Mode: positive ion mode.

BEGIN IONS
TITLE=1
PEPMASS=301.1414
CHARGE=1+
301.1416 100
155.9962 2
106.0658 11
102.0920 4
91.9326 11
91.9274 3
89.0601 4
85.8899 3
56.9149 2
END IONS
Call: Small ions: 106.0658 C7H8N+, 89.0601 C4H9O2+. Eluted at 11.0 min.

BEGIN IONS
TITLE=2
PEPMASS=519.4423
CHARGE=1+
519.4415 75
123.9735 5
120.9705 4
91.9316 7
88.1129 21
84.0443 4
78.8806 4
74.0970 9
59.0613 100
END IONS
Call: Tentative composition C31H60NaO4+. Another ion of the same compound would help confirm this. Much of the strong signal is not assigned to this ion. Eluted at 11.1 min.

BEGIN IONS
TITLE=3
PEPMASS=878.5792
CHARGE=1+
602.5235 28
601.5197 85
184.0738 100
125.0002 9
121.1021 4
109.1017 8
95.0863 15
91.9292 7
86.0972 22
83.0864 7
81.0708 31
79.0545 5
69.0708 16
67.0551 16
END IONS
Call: Tentative composition C45H85NO13P+. Eluted at 10.6 min.
Annotated peaks: 67.0551 = C5H7+; 69.0708 = C5H9+; 79.0545 = C6H7+; 81.0708 = C6H9+; 83.0864 = C6H11+; 95.0863 = C7H11+; 109.1017 = C8H13+; 121.1021 = C9H13+; 125.0002 = C2H6O4P+; 601.5197 = C39H69O4+

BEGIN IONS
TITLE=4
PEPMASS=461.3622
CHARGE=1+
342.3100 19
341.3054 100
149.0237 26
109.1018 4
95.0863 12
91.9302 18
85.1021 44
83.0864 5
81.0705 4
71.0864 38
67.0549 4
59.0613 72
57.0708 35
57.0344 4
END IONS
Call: Tentatively 2-O-(8-methylnonyl) 1-O-undecyl benzene-1,2-dicarboxylate, CCCCCCCCCCCOC(=O)c1ccccc1C(=O)OCCCCCCCC(C)C or a related isomer (C29H48O4, [M+H]+). Eluted at 11.3 min.
Annotated peaks: 57.0344 = C3H5O+; 57.0708 = C4H9+; 71.0864 = C5H11+; 81.0705 = C6H9+; 83.0864 = C6H11+; 85.1021 = C6H13+; 95.0863 = C7H11+; 149.0237 = C8H5O3+; 341.3054 = C21H41O3+

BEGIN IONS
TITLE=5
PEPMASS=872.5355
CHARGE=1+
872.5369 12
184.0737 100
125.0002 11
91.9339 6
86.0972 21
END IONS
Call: Tentative composition C47H80NNaO10P+. Another ion of the same compound would help confirm this. Eluted at 10.9 min.
Annotated peaks: 86.0972 = C5H12N+; 872.5369 = C47H80NNaO10P+ precursor

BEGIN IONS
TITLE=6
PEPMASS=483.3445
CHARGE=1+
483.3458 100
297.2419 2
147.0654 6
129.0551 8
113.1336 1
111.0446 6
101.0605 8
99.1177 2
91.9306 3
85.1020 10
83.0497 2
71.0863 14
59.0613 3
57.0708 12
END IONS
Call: Tentatively 2-O-(8-methylnonyl) 1-O-undecyl benzene-1,2-dicarboxylate, CCCCCCCCCCCOC(=O)c1ccccc1C(=O)OCCCCCCCC(C)C or a related isomer (C29H48O4, [M+Na]+). Another ion of the same compound would help confirm this. Eluted at 11.3 min.
Annotated peaks: 57.0708 = C4H9+; 71.0863 = C5H11+; 83.0497 = C5H7O+; 85.1020 = C6H13+; 99.1177 = C7H15+; 101.0605 = C5H9O2+; 111.0446 = C6H7O2+; 113.1336 = C8H17+; 129.0551 = C6H9O3+; 147.0654 = C6H11O4+; 483.3458 = C29H48NaO4+ precursor

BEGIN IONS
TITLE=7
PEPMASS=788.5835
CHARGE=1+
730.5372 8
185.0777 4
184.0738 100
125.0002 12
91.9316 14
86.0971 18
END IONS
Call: Tentative composition C42H83N3O8P+. Eluted at 10.8 min.
Annotated peaks: 86.0971 = C5H12N+; 730.5372 = C40H77NO8P+ (loss of C2H6N2)

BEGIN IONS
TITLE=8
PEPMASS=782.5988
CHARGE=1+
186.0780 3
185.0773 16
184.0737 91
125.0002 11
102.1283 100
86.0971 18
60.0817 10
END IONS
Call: Small ions: 102.1283 C6H16N+, 86.0971 C5H12N+, 60.0817 C3H10N+. Eluted at 11.1 min.

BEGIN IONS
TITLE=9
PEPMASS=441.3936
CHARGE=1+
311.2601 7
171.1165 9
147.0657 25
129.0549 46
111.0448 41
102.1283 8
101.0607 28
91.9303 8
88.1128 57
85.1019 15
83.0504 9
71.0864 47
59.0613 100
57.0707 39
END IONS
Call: Ion C27H53O4+, likely [M+H]+ of C27H52O4; structure open. Likely class: Fatty Acyls. Eluted at 11.3 min.
Annotated peaks: 57.0707 = C4H9+; 71.0864 = C5H11+; 83.0504 = C5H7O+; 85.1019 = C6H13+; 101.0607 = C5H9O2+; 111.0448 = C6H7O2+; 129.0549 = C6H9O3+; 147.0657 = C6H11O4+; 171.1165 = C13H15+; 311.2601 = C19H35O3+
Structure candidates for C27H52O4 [M+H]+, most likely first: CCCCCCCCCCCCCOC(=O)CCCCC(=O)OCCCCCCCC (in silico) 0.14; something else 0.86

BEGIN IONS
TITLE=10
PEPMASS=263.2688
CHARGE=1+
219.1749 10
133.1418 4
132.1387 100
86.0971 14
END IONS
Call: Tentative composition C14H35N2O2+. Eluted at 11.2 min.
Annotated peaks: 86.0971 = C5H12N+; 132.1387 = C7H18NO+

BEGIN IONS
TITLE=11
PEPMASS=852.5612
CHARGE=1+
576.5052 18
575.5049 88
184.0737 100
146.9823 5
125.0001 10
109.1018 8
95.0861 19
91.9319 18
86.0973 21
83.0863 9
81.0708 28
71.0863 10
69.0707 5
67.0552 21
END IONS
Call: The ion is C43H83NO13P+. Likely class: Glycerophospholipids. This scan alone may not settle the call. Eluted at 10.5 min.
Annotated peaks: 67.0552 = C5H7+; 69.0707 = C5H9+; 71.0863 = C5H11+; 81.0708 = C6H9+; 83.0863 = C6H11+; 95.0861 = C7H11+; 109.1018 = C8H13+; 125.0001 = C2H6O4P+; 575.5049 = C37H67O4+

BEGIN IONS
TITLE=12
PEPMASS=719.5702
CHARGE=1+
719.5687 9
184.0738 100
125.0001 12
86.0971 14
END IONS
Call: Ion C39H80N2O7P+, likely [M+H]+ of C39H79N2O7P; structure open. Eluted at 11.3 min.
Annotated peaks: 86.0971 = C5H12N+; 719.5687 = C39H80N2O7P+ precursor

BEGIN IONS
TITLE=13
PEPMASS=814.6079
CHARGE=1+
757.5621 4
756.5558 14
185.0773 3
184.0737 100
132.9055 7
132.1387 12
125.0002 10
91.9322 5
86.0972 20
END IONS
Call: Small ions: 132.1387 C7H18NO+, 86.0972 C5H12N+. Eluted at 11.2 min.

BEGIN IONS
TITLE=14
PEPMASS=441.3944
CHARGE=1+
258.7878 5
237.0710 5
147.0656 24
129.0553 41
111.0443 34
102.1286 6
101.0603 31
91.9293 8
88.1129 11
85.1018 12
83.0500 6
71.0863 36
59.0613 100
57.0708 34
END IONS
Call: Ion C27H53O4+, likely [M+H]+ of C27H52O4; structure open. Likely class: Fatty Acyls. Eluted at 10.9 min.
Annotated peaks: 57.0708 = C4H9+; 71.0863 = C5H11+; 83.0500 = C5H7O+; 85.1018 = C6H13+; 101.0603 = C5H9O2+; 111.0443 = C6H7O2+; 129.0553 = C6H9O3+; 147.0656 = C6H11O4+
Structure candidates for C27H52O4 [M+H]+, most likely first: CCCCCCCCCCCCCOC(=O)CCCCC(=O)OCCCCCCCC (in silico) 0.14; something else 0.86

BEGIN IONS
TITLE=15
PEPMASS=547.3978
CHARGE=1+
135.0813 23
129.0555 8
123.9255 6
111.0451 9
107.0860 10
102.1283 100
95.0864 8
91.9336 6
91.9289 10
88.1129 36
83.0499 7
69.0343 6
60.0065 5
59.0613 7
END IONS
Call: Small ions: 107.0860 C8H11+, 102.1283 C6H16N+, 95.0864 C7H11+, 88.1129 C5H14N+, 59.0613 C2H7N2+. Eluted at 11.2 min.

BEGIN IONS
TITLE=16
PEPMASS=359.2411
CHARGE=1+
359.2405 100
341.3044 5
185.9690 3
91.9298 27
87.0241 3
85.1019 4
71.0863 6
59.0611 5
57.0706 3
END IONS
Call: The ion is C17H36NaO6+. Another ion of the same compound would help confirm this. Eluted at 10.7 min.

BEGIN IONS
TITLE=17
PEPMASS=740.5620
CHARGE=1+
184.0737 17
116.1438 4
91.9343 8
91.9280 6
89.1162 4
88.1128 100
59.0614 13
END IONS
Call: Small ions: 88.1128 C5H14N+, 59.0614 C2H7N2+. Eluted at 10.7 min.

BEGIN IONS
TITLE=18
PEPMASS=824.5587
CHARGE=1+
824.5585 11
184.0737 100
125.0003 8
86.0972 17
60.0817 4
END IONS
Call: A weak lead: PC 36:2, C44H84NO8P, [M+K]+. Another ion of the same compound would help confirm this. Eluted at 10.8 min.
Annotated peaks: 86.0972 = C5H12N+; 824.5585 = C44H84KNO8P+ precursor

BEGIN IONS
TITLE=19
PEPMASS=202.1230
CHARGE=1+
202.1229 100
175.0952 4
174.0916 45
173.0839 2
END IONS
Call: [M+H]+ of C13H15NO; best candidate, uncertain: 6-ethoxy-2,4-dimethylquinoline, CCOc1ccc2nc(C)cc(C)c2c1. Eluted at 11.0 min.
Annotated peaks: 174.0916 = C11H12NO+ (loss of C2H4); 202.1229 = C13H16NO+ precursor
Structure candidates for C13H15NO [M+H]+, most likely first: 6-ethoxy-2,4-dimethylquinoline, CCOc1ccc2nc(C)cc(C)c2c1 0.66; something else 0.34

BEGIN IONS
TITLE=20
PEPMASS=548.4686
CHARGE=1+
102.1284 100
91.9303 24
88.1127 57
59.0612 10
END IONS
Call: Small ions: 102.1284 C6H16N+, 88.1127 C5H14N+, 59.0612 C2H7N2+. Eluted at 10.7 min.

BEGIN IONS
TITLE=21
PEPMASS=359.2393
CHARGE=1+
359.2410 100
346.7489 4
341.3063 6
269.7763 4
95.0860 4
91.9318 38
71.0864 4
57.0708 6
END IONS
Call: The ion is C17H36NaO6+. Another ion of the same compound would help confirm this. Eluted at 11.2 min.

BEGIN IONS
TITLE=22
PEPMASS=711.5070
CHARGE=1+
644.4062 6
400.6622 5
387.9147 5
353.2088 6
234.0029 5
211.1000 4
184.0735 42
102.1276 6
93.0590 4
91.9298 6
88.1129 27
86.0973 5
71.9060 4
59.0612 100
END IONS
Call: Small ions: 102.1276 C6H16N+, 88.1129 C5H14N+, 86.0973 C5H12N+, 59.0612 C2H7N2+. Eluted at 10.8 min.

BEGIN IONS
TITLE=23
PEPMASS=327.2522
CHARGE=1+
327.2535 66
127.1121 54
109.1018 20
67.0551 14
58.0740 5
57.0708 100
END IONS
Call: Tentative composition C19H35O4+. Eluted at 10.5 min.
Annotated peaks: 57.0708 = C4H9+; 67.0551 = C5H7+; 109.1018 = C8H13+; 127.1121 = C8H15O+; 327.2535 = C19H35O4+ precursor

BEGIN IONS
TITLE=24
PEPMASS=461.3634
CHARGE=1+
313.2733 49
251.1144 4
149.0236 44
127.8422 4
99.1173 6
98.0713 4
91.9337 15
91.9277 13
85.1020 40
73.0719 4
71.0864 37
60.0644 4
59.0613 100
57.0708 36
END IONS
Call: The ion is C29H49O4+. This scan alone may not settle the call. Eluted at 10.9 min.
Annotated peaks: 57.0708 = C4H9+; 71.0864 = C5H11+; 85.1020 = C6H13+; 99.1173 = C7H15+; 149.0236 = C8H5O3+; 313.2733 = C19H37O3+

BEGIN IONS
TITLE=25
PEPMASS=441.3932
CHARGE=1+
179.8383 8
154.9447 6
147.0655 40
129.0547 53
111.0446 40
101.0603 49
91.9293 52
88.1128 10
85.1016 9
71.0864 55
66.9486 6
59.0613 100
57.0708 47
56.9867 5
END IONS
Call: Ion C27H53O4+, likely [M+H]+ of C27H52O4; structure open. Likely class: Fatty Acyls. Eluted at 10.6 min.
Annotated peaks: 57.0708 = C4H9+; 71.0864 = C5H11+; 85.1016 = C6H13+; 101.0603 = C5H9O2+; 111.0446 = C6H7O2+; 129.0547 = C6H9O3+; 147.0655 = C6H11O4+
Structure candidates for C27H52O4 [M+H]+, most likely first: CCCCCCCCCCCCCOC(=O)CCCCC(=O)OCCCCCCCC (in silico) 0.14; something else 0.86

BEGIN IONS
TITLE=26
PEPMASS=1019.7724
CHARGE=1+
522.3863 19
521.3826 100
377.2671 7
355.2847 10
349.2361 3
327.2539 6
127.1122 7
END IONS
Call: The ion is C58H108NaO12+. Much of the strong signal is not assigned to this ion. Eluted at 10.6 min.

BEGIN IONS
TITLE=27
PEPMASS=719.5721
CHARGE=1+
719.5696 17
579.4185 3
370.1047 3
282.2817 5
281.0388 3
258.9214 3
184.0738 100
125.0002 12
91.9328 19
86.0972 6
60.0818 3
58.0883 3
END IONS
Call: Ion C39H80N2O7P+, likely [M+H]+ of C39H79N2O7P; structure open. Eluted at 10.8 min.
Annotated peaks: 86.0972 = C5H12N+; 282.2817 = C18H36NO+; 719.5696 = C39H80N2O7P+ precursor

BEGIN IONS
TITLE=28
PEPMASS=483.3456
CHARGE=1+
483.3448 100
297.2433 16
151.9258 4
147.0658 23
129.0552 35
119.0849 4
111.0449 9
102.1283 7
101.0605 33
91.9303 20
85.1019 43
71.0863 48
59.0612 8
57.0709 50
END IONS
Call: Tentatively 2-O-(8-methylnonyl) 1-O-undecyl benzene-1,2-dicarboxylate, CCCCCCCCCCCOC(=O)c1ccccc1C(=O)OCCCCCCCC(C)C or a related isomer (C29H48O4, [M+Na]+). Another ion of the same compound would help confirm this. Eluted at 10.9 min.
Annotated peaks: 57.0709 = C4H9+; 71.0863 = C5H11+; 85.1019 = C6H13+; 101.0605 = C5H9O2+; 111.0449 = C6H7O2+; 129.0552 = C6H9O3+; 147.0658 = C6H11O4+; 483.3448 = C29H48NaO4+ precursor

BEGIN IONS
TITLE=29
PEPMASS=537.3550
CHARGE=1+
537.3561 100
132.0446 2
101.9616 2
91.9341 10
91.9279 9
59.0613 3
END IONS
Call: Tentative composition C29H54KO6+. Another ion of the same compound would help confirm this. Eluted at 10.5 min.

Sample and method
Acquired on: Q-Exactive
Preparation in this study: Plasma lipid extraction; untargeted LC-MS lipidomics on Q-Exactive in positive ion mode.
Run type: pooled QC
Title: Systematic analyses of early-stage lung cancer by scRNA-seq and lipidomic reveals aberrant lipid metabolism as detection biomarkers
